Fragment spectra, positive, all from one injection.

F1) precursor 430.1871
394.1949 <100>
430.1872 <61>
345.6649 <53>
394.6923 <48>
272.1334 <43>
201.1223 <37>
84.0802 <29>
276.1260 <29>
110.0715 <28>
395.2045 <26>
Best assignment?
Fragments with one fitting formula: 84.0802 C5H10N+. RT 4.6 min.

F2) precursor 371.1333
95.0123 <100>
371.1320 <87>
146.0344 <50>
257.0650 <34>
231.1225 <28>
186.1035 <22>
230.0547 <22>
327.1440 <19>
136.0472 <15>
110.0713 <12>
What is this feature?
Neutral losses: CO2 to 327.1440. Ranked ion formulas (unconfirmed): C18H19N4O5+ 0.13. RT 4.8 min.

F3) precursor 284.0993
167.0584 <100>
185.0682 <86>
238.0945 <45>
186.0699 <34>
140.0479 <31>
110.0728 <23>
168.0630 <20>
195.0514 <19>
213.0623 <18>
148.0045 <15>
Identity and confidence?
Tentative composition C15H14N3O3+. This scan alone may not settle the call. RT 5.0 min.

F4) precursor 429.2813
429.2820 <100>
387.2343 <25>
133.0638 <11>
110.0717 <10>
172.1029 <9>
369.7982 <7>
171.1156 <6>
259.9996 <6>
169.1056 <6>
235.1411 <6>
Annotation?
Neutral losses: C3H6 to 387.2343. RT 5.6 min.

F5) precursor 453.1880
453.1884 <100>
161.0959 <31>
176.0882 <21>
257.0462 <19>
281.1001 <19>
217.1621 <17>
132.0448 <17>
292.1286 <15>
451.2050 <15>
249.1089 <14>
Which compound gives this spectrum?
Tentative composition C24H30NaO7+. Another ion of the same compound would help confirm this. RT 5.9 min.

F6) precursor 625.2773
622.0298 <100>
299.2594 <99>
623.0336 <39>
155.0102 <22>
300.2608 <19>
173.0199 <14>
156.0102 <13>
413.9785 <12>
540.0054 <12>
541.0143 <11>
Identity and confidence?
Likely formula C24H50O14P2 ([M+H]+, ion C24H51O14P2+). Much of the strong signal is not assigned to this ion. RT 6.1 min.

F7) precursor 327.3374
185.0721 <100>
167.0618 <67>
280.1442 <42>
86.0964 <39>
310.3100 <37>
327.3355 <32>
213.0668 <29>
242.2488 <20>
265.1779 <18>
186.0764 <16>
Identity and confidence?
Composition C20H43N2O+; not identified further. This scan alone may not settle the call. Much of the strong signal is not assigned to this ion. RT 6.1 min.

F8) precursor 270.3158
270.3155 <100> precursor
158.1905 <54> C10H24N+
159.1923 <14>
156.1788 <6>
135.0809 <5>
186.0671 <4>
105.0746 <4>
91.0630 <4>
103.0178 <4>
87.0025 <4>
Annotation?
Tentative composition C18H40N+. Class: Organonitrogen compounds. RT 6.2 min.

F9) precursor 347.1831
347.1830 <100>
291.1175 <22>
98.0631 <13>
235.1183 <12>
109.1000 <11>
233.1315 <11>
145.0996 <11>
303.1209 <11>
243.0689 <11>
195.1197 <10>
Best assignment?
Tentative composition C18H28NaO5+. Another ion of the same compound would help confirm this. RT 6.4 min.

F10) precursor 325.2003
209.1168 <100> C12H17O3+
237.1087 <42>
153.0554 <26> C8H9O3+
111.0449 <22> C6H7O2+
191.1059 <17> C12H15O2+
107.0862 <15> C8H11+
210.1207 <14>
321.1252 <13>
107.0472 <13>
181.0479 <12> C9H9O4+
Annotation?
Likely formula C18H28O5 ([M+H]+, ion C18H29O5+). This scan alone may not settle the call. RT 6.4 min.

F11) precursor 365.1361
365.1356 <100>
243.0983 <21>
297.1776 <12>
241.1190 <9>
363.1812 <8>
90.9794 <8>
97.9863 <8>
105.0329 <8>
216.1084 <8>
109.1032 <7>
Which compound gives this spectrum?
Tentative composition C20H22NaO5+. RT 6.9 min.

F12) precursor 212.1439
120.0816 <100> C8H10N+ (loss of C7H8)
212.1452 <44> precursor
169.0885 <24>
170.0958 <18> C12H12N+ (loss of C3H6)
130.0854 <16>
135.1014 <15>
93.0582 <10>
134.1024 <9>
121.0840 <8>
168.0842 <8>
Identity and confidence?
Likely formula C15H17N ([M+H]+, ion C15H18N+). RT 7.2 min.
Possible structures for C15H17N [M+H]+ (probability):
  18% N-phenyl-4-propan-2-ylaniline, CC(C)c1ccc(Nc2ccccc2)cc1
  3% N-phenyl-3-propan-2-ylaniline, CC(C)c1cccc(Nc2ccccc2)c1
  79% other

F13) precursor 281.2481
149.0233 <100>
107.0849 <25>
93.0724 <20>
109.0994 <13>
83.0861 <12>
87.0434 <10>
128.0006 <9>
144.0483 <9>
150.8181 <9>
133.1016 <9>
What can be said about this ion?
Tentative composition C18H33O2+. Much of the strong signal is not assigned to this ion. RT 7.5 min.

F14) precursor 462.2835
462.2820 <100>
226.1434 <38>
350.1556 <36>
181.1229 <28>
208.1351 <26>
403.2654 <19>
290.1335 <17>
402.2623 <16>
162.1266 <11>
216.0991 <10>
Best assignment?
Neutral losses: C2H4O2 to 402.2623. RT 7.6 min.

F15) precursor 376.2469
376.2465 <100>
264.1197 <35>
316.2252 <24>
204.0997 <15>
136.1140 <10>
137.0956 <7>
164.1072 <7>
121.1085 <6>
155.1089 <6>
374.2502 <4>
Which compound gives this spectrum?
Tentative composition C22H34NO4+. This scan alone may not settle the call. RT 7.7 min.

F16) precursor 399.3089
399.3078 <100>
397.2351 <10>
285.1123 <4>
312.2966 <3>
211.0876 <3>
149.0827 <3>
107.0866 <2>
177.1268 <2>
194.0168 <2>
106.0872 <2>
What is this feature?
Fragments with one fitting formula: 107.0866 C8H11+, 106.0872 C4H12NO2+. RT 7.8 min.

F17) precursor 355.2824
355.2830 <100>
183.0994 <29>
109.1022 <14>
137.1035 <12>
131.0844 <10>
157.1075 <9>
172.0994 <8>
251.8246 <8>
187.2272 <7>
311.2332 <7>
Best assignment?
Fragments with one fitting formula: 109.1022 C8H13+. RT 7.8 min.

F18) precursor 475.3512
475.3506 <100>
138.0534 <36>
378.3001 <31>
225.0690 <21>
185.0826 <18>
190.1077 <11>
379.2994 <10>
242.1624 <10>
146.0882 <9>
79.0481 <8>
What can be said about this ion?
Ranked ion formulas (unconfirmed): C28H47N2O4+ 0.10. RT 8.1 min.

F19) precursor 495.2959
495.2944 <100> precursor
185.0822 <74>
167.0704 <70> C9H11O3+
435.2731 <64> C26H35N4O2+ (loss of C2H4O2)
139.0759 <30> C8H11O2+
436.2768 <21>
186.0858 <20>
383.1713 <19> C20H23N4O4+
323.1491 <17> C18H19N4O2+
493.2776 <17>
What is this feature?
Tentative composition C28H39N4O4+. This spectrum alone may not be enough to confirm it. RT 8.1 min.

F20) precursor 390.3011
120.0819 <100> C8H10N+
166.0872 <24> C9H12NO2+
121.0871 <16>
167.0878 <10>
390.3023 <7> precursor
131.0513 <7>
95.0900 <6>
149.0619 <6>
159.0056 <5>
197.0664 <5>
What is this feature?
[M+H]+ of C24H39NO3; probably Phe-C15:0, CCCCCCCCCCCCCCC(=O)NC(Cc1ccccc1)C(=O)O or a near isomer. Class: Carboxylic acids and derivatives. RT 8.2 min.
Possible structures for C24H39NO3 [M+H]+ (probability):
  21% Phe-C15:0, CCCCCCCCCCCCCCC(=O)NC(Cc1ccccc1)C(=O)O
  79% other

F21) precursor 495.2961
495.2936 <100> precursor
185.0820 <57> C9H13O4+
167.0722 <39> C9H11O3+
139.0753 <24> C8H11O2+
435.2755 <21> C25H39O6+ (loss of C2H4O2)
493.2812 <20>
183.0680 <19>
95.0852 <18> C7H11+
383.1762 <14>
323.1494 <14> C17H23O6+
What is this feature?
Tentative composition C27H43O8+. RT 8.2 min.

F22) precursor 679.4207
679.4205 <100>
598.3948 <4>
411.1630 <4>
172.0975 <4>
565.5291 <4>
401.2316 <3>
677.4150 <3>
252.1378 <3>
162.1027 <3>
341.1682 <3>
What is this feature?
Tentatively CC(C)(C)c1cc(CCC(=O)OCC(CO)(CO)COC(=O)CCc2cc(C(C)(C)C)c(O)c(C(C)(C)C)c2)cc(C(C)(C)C)c1O (C39H60O8, [M+Na]+). Class: Benzene and substituted derivatives. Another ion of the same compound would help confirm this. RT 8.3 min.

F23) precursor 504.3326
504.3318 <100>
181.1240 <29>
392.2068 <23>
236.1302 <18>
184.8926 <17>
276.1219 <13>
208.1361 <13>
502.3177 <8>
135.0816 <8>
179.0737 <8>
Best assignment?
Ranked ion formulas (unconfirmed): C26H50NO6S+ 0.25. RT 8.4 min.

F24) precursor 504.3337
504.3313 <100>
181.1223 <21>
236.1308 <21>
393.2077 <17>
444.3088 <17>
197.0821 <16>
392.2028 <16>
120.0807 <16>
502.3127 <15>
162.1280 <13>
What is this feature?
Ranked ion formulas (unconfirmed): C29H46NO6+ 0.45. RT 8.4 min.

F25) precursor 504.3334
504.3323 <100> precursor
444.3122 <37>
236.1307 <22> C13H18NO3+
254.1400 <18> C13H20NO4+
332.1844 <17> C17H27NNaO4+
190.1237 <16> C12H16NO+
392.2049 <10> C19H31NNaO6+
445.3116 <10>
208.1375 <8>
107.0494 <8> C7H7O+
Best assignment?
Tentative composition C27H47NNaO6+. RT 8.5 min.

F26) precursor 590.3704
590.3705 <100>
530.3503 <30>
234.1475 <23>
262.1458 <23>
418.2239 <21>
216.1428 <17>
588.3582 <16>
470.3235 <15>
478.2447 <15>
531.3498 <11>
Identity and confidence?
Neutral losses: C2H4O2 to 530.3503. RT 8.5 min.

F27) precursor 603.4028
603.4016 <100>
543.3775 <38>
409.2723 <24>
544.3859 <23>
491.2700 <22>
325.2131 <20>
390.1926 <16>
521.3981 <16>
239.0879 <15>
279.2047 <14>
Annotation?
Neutral losses: C2H4O2 to 543.3775. RT 8.6 min.

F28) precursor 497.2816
497.2821 <100> precursor
441.2174 <29> C24H35NaO4P+ (loss of C4H8)
442.2259 <8>
387.2300 <6>
495.2416 <6>
335.2220 <6>
385.1525 <5> C20H27NaO4P+
281.1994 <4>
251.0785 <4> C11H17NaO3P+
359.0236 <4>
Annotation?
Likely formula C28H43O4P ([M+Na]+, ion C28H43NaO4P+). Another ion of the same compound would help confirm this. RT 8.7 min.

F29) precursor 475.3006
251.0490 <100>
363.1732 <85> C20H28O4P+
307.1108 <80> C16H20O4P+
308.1170 <23>
364.1755 <21>
252.0505 <19>
419.2348 <9> C24H36O4P+ (loss of C4H8)
269.0604 <5>
147.1217 <5>
Best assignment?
Likely formula C28H43O4P ([M+H]+, ion C28H44O4P+). Class: Organic phosphoric acids and derivatives. RT 8.7 min.
Possible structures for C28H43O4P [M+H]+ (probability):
  30% bis(2,4-ditert-butylphenyl) hydrogen phosphate, CC(C)(C)c1ccc(OP(=O)(O)Oc2ccc(C(C)(C)C)cc2C(C)(C)C)c(C(C)(C)C)c1
  7% bis(2,6-ditert-butylphenyl) hydrogen phosphate, CC(C)(C)c1cccc(C(C)(C)C)c1OP(=O)(O)Oc1c(C(C)(C)C)cccc1C(C)(C)C
  4% CC(C)(C)CC(C)(C)c1ccc(OP(=O)(O)Oc2ccc(C(C)(C)CC(C)(C)C)cc2)cc1
  3% bis(3,5-ditert-butylphenyl) hydrogen phosphate, CC(C)(C)c1cc(OP(=O)(O)Oc2cc(C(C)(C)C)cc(C(C)(C)C)c2)cc(C(C)(C)C)c1
  56% other

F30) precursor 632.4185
632.4206 <100> precursor
520.2885 <20> C26H43NNaO8+
460.2712 <20> C24H39NNaO6+
572.3969 <18>
573.3995 <17>
630.3973 <17>
348.1479 <11>
308.1518 <7> C16H22NO5+
447.3044 <6> C25H44NaO5+
464.2719 <6>
What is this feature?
Tentative composition C34H59NNaO8+. This scan alone may not settle the call. RT 8.7 min.

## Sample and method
Source given for the study: environmental samples
MS platform: maXis
Preparation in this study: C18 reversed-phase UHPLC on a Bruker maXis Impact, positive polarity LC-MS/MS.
Setting: cave
Material: bacterial isolate
Project: Cave Bacteria Metabolic Profiling
